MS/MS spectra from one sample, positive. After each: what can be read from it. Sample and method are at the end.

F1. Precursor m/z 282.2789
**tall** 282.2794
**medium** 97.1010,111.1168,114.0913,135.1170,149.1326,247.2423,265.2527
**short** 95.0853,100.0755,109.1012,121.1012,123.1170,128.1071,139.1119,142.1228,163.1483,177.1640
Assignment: Tentatively the lipid FA 18:1 amide (C18H35NO, [M+H]+). Estimated probability 0.61. It comes off at 3603 s.
Peak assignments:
  95.0853 = C7H11+ loss of C11H25NO
  97.1010 = C7H13+ loss of C11H23NO
  100.0755 = C5H10NO+ loss of C13H26
  109.1012 = C8H13+ loss of C10H23NO
  111.1168 = C8H15+ loss of C10H21NO
  114.0913 = C6H12NO+ loss of C12H24
  121.1012 = C9H13+ loss of C9H23NO
  123.1170 = C9H15+ loss of C9H21NO
  128.1071 = C7H14NO+ loss of C11H22
  135.1170 = C10H15+ loss of C8H21NO
  139.1119 = C9H15O+ loss of C9H21N
  142.1228 = C8H16NO+ loss of C10H20
  149.1326 = C11H17+ loss of C7H19NO
  247.2423 = C18H31+ loss of H2O + NH3
  265.2527 = C18H33O+ loss of NH3
  282.2794 = C18H36NO+ precursor

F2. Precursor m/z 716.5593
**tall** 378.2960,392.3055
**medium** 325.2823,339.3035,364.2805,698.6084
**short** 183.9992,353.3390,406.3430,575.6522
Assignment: Ion formula C40H79NO7P+; adduct and structure open. A better scan would help confirm this. It comes off at 3599 s.

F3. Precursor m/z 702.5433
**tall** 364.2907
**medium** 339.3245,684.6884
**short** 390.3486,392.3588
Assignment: Tentatively the lipid PE 34:0 (C39H78NO8P, [M+H-H2O]+). Estimated probability 0.50. It comes off at 3587 s.
Peak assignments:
  339.3245 = C22H43O2+

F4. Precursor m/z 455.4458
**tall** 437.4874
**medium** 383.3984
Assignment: Ion formula probably C29H59O3+. A better scan would help confirm this. Much of the strong signal is not assigned to this ion. It comes off at 3586 s.

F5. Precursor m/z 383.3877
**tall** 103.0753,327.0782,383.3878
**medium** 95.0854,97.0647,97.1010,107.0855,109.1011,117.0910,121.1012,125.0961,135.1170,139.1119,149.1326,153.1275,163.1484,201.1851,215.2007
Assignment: Likely formula C25H50O2 ([M+H]+, ion C25H51O2+). Class: Fatty Acyls. Estimated probability 0.87. It comes off at 3582 s.
Structure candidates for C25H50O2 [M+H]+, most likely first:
  Methyl tetracosanoate, CCCCCCCCCCCCCCCCCCCCCCCC(=O)OC: 38%
  other: 62%
Peak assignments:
  95.0854 = C7H11+
  97.0647 = C6H9O+
  97.1010 = C7H13+
  103.0753 = C5H11O2+
  107.0855 = C8H11+
  109.1011 = C8H13+
  117.0910 = C6H13O2+
  121.1012 = C9H13+
  125.0961 = C8H13O+
  135.1170 = C10H15+
  139.1119 = C9H15O+
  149.1326 = C11H17+
  153.1275 = C10H17O+
  163.1484 = C12H19+
  201.1851 = C12H25O2+ loss of C13H26
  215.2007 = C13H27O2+ loss of C12H24
  383.3878 = C25H51O2+ precursor

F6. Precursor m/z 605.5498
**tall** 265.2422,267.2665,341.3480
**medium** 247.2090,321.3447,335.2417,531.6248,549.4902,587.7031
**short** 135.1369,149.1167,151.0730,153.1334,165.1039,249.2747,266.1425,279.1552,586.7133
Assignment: Ion formula probably C39H73O4+. A better scan would help confirm this. It comes off at 3593 s.

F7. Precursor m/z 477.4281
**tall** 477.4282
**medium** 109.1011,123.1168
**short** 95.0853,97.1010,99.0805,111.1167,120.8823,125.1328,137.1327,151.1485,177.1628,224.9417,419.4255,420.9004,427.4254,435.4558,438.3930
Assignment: Ion formula probably C29H58NaO3+. Another ion of the same compound would help confirm this. Estimated probability 0.66. It comes off at 3588 s.
Peak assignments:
  95.0853 = C7H11+
  97.1010 = C7H13+
  99.0805 = C6H11O+
  109.1011 = C8H13+
  111.1167 = C8H15+
  123.1168 = C9H15+
  125.1328 = C9H17+
  137.1327 = C10H17+
  151.1485 = C11H19+
  419.4255 = C29H55O+ loss of H3NaO2
  477.4282 = C29H58NaO3+ precursor

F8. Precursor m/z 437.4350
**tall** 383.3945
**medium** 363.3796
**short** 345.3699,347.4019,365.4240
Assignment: Ion formula probably C29H57O2+. Another ion of the same compound would help confirm this. Much of the strong signal is not assigned to this ion. It comes off at 3584 s.

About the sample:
Sample origin: Homo sapiens
Acquired on: LTQ Orbitrap Velos
Study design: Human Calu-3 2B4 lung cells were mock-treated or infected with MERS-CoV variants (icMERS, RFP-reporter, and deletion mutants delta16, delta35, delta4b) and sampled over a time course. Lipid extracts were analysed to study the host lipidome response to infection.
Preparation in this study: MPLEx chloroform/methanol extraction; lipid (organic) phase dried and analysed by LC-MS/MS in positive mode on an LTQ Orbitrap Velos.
This injection: method: lipidomics, positive mode; treatment: icMERS-CoV infection; material: Calu-3 2B4 cells; time: 12 hours
Study: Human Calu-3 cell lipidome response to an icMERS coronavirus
